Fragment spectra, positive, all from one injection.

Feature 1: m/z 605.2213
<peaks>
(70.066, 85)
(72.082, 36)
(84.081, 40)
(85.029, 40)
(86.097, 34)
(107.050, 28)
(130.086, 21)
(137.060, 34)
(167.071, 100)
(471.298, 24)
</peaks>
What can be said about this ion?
By mass alone: 86.097 C5H12N+, 85.029 C4H5O2+, 84.081 C5H10N+, 72.082 C4H10N+, 70.066 C4H8N+. RT = 9.1 min

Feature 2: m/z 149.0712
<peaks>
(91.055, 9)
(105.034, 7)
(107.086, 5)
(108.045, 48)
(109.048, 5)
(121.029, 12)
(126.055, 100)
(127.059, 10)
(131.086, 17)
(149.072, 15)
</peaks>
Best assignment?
Best ion formula, uncertain: C8H9N2O+. Some main peaks are unassigned, so the spectrum may be mixed. RT = 9.1 min

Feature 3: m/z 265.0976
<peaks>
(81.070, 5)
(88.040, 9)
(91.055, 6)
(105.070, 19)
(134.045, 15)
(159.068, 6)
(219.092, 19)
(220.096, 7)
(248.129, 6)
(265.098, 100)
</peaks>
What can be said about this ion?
Best ion formula, uncertain: C16H13N2O2+. Confidence 0.58. RT = 9.1 min.
Assigned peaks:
265.098 C16H13N2O2+ precursor
219.092 C15H11N2+
159.068 C10H9NO+•
105.070 C8H9+
91.055 C7H7+
88.040 C3H6NO2+

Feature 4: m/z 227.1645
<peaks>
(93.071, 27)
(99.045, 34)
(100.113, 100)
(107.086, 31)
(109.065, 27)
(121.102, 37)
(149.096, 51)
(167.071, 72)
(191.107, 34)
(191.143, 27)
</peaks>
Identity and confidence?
Likely formula C13H22O3 ([M+H]+, ion C13H23O3+). Confidence 0.96. RT = 9.1 min.
Assigned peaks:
191.143 C13H19O+
149.096 C10H13O+
121.102 C9H13+
109.065 C7H9O+
107.086 C8H11+
99.045 C5H7O2+
93.071 C7H9+

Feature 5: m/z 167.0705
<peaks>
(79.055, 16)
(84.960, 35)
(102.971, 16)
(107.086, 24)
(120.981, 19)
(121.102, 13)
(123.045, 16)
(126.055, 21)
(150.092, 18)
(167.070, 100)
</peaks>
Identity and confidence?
Best ion formula, uncertain: C9H11O3+. RT = 9.1 min

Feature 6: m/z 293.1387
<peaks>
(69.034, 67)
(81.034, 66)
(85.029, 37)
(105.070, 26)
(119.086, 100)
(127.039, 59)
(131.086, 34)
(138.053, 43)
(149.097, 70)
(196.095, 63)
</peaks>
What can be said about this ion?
Precursor loses C6H10O5 to 131.086. Candidate ion formulas, none certain: C16H21O5+ 0.80. The first would be C16H20O5 as [M+H]+. If C16H21O5+: fragment formulas: 149.097 C10H13O+, 131.086 C10H11+, 127.039 C6H7O3+, 119.086 C9H11+, 105.070 C8H9+, 85.029 C4H5O2+, 81.034 C5H5O+, 69.034 C4H5O+. RT = 9.1 min

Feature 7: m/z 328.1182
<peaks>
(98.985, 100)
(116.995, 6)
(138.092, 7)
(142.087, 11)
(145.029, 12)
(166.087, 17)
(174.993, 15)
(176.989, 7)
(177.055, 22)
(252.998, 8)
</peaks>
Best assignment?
By mass alone: 142.087 C7H12NO2+, 138.092 C8H12NO+. RT = 9.1 min

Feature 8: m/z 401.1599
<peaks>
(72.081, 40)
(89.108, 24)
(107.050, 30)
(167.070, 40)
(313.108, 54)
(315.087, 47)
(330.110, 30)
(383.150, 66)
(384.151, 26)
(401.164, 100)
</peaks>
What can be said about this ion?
Precursor loses H2O to 383.150. By mass alone: 107.050 C7H7O+, 89.108 C4H13N2+, 72.081 C4H10N+. RT = 9.1 min

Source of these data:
Organism: Cyrtopodium glutiniferum
Instrument: Q Exactive Plus
Preparation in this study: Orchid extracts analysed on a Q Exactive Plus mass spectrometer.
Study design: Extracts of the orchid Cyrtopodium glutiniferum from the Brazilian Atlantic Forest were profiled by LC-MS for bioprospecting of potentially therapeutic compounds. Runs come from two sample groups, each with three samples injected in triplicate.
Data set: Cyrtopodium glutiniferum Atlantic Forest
